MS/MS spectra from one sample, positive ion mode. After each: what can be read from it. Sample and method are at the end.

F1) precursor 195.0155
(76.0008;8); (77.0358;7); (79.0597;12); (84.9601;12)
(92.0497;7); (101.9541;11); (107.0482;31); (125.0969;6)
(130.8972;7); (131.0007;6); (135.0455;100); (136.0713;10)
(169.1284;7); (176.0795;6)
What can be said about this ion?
No confident match or formula. Retention time: 324 s.

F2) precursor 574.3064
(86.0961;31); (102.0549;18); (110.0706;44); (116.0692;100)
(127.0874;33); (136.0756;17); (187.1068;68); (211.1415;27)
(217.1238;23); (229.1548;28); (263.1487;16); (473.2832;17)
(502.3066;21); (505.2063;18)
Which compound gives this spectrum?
By mass alone: 127.0874 C6H11N2O+, 110.0706 C5H8N3+, 102.0549 C4H8NO2+, 86.0961 C5H12N+. Retention time: 180 s.

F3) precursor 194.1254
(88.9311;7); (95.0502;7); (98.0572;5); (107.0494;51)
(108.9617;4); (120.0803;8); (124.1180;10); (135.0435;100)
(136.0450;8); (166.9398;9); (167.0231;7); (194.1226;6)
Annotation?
Not annotated. Retention time: 337 s.

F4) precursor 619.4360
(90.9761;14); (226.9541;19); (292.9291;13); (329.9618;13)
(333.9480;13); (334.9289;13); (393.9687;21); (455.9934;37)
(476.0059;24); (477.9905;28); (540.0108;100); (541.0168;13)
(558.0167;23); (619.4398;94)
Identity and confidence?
Unassigned. Retention time: 409 s.

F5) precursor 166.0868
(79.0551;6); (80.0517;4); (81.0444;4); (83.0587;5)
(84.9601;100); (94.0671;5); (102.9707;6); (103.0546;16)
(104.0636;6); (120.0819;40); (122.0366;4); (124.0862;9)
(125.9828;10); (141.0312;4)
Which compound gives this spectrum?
The ion is C9H12NO2+. Much of the strong signal is not assigned to this ion. Retention time: 322 s.

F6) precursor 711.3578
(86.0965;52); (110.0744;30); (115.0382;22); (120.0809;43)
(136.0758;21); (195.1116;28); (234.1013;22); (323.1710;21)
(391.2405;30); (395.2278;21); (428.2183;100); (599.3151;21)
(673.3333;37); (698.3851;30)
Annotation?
By mass alone: 136.0758 C8H10NO+, 120.0809 C8H10N+, 115.0382 C5H7O3+, 86.0965 C5H12N+. Retention time: 193 s.

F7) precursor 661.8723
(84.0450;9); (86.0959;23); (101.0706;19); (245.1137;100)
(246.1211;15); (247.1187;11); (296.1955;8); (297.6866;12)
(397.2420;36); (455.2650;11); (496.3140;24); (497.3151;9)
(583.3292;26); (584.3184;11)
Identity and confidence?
By mass alone: 101.0706 C4H9N2O+, 86.0959 C5H12N+, 84.0450 C4H6NO+. Retention time: 193 s.

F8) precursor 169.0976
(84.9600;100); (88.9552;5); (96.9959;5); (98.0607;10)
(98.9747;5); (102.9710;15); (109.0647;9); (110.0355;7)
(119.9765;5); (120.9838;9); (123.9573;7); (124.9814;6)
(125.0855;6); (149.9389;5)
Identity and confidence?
Best ion formula, uncertain: C8H13N2O2+. This scan alone may not settle the call. Much of the strong signal is not assigned to this ion. Retention time: 254 s.

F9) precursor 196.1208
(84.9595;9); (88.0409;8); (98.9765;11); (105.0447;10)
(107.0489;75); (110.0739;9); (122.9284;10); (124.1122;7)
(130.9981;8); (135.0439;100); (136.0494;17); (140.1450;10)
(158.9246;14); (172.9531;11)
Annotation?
By mass alone: 124.1122 C8H14N+, 105.0447 C6H5N2+. Retention time: 305 s.

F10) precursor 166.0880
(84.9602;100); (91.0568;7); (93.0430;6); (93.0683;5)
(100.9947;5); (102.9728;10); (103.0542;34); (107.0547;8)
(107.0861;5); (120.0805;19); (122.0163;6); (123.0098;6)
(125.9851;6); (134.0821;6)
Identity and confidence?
By mass alone: 107.0861 C8H11+, 103.0542 C8H7+. Retention time: 252 s.

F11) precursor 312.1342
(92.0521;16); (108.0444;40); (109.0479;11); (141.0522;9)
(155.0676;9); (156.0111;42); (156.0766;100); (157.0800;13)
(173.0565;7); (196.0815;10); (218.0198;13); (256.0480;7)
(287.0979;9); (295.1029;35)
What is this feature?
Likely formula C17H17N3O3 ([M+H]+, ion C17H18N3O3+). Retention time: 201 s.

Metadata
Organism: Gardnerella vaginalis
MS platform: maXis
Strain: Gardnerella vaginalis JCP7719
Method: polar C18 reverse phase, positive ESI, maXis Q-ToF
Extract: methanol
Time: 72 h anaerobic incubation
Material: bacterial culture
Medium: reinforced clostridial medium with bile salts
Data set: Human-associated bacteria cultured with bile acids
